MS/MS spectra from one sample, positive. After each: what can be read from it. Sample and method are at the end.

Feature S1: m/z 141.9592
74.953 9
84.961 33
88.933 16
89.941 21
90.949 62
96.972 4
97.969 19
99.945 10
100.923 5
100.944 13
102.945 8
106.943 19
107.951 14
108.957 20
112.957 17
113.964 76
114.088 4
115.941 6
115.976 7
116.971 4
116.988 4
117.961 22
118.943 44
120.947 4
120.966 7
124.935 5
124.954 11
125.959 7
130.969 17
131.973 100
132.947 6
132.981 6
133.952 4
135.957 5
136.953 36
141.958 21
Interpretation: Reads as inorganic or metal-containing ion. Confidence 0.80. Eluted at 610 s.

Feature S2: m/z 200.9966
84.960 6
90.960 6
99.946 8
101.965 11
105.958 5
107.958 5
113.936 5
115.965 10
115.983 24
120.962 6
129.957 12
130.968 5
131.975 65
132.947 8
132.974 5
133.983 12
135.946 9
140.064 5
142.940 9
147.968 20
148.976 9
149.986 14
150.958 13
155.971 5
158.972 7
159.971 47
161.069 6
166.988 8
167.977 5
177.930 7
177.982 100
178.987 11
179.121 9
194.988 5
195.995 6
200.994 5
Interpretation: Reads as inorganic or metal-containing ion. This scan alone may not settle the call. Confidence 0.78. Eluted at 615 s.

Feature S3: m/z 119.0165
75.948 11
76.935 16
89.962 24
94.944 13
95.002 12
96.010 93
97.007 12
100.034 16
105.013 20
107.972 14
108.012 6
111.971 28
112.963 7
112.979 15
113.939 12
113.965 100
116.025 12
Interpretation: Reads as inorganic or metal-containing ion. Confidence 0.80. Eluted at 616 s.

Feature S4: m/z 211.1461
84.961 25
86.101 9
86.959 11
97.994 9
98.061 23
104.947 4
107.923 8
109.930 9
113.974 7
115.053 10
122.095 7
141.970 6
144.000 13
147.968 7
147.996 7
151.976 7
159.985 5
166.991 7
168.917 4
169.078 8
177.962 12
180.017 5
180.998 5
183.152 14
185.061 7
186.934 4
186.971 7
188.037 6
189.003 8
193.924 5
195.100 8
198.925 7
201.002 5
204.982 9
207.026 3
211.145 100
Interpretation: Tentative composition C11H19N2O2+. This scan alone may not settle the call. Eluted at 617 s.

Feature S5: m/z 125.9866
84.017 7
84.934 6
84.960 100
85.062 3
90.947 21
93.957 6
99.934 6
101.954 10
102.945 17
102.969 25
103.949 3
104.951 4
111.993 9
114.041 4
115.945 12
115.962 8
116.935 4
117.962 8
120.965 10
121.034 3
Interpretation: Reads as inorganic or metal-containing ion. Confidence 0.80. Eluted at 619 s.

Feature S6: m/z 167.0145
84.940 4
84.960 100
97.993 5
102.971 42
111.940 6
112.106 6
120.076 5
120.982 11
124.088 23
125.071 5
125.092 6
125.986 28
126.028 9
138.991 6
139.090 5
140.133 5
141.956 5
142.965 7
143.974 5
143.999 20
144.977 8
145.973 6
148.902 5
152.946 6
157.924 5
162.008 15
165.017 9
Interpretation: Reads as calcium adduct ion (CaC5H7N2O2+). Confidence 0.89. Eluted at 624 s.

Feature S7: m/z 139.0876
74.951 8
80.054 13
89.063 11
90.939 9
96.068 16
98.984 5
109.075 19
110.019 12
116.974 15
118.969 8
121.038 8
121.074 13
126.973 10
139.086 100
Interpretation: Tentative composition C7H11N2O+. This scan alone may not settle the call. Eluted at 624 s.

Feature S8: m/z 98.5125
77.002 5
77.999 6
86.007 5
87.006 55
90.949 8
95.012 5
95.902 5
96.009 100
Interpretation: Not annotated. Eluted at 630 s.

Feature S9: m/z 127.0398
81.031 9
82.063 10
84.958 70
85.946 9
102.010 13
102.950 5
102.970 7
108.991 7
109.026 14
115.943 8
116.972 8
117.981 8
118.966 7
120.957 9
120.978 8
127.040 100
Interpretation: Composition C6H7O3+; not identified further. This scan alone may not settle the call. Eluted at 636 s.

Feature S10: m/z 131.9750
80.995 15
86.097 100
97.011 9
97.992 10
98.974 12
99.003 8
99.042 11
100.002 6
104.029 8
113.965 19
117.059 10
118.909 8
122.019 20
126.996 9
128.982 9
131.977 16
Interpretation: Reads as iron adduct ion (FeC2H6NO2+). This scan alone may not settle the call. Confidence 0.93. Eluted at 639 s.

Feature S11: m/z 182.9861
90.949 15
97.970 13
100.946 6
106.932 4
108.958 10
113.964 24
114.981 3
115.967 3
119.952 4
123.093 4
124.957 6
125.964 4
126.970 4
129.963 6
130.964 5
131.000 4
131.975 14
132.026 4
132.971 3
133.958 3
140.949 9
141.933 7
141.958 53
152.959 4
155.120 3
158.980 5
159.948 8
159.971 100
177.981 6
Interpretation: Reads as inorganic or metal-containing ion. This scan alone may not settle the call. Confidence 0.78. Eluted at 645 s.

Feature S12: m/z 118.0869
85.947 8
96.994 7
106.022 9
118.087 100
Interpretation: Tentative composition C5H12NO2+. This scan alone may not settle the call. Eluted at 650 s.

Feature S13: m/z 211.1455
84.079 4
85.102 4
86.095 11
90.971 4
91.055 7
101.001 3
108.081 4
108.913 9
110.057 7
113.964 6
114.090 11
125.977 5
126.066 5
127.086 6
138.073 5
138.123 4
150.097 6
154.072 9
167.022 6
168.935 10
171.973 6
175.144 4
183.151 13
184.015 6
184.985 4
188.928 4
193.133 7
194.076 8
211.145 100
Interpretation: Composition C11H19N2O2+; not identified further. This scan alone may not settle the call. Eluted at 651 s.

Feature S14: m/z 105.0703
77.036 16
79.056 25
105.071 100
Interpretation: Composition C8H9+; not identified further. This scan alone may not settle the call. Eluted at 655 s.

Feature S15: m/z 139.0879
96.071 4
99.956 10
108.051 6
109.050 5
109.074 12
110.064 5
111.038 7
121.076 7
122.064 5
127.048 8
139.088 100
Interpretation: Composition C7H11N2O+; not identified further. This scan alone may not settle the call. Eluted at 659 s.

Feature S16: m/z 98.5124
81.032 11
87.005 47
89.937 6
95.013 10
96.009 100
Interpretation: Unknown. Eluted at 659 s.

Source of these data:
Acquired on: maXis 4G
Study design: Bacterial isolates cultured from American Gut bloom samples on a plate were analysed by direct injection of untreated culture supernatant. The design is a survey of isolates with solvent and plate blanks, without a treatment comparison.
Method: direct injection, maXis 4G
Run type: blank
Study: AMG Bloom Attack untreated supernatant
Tags: bloom, bacteria, cultures
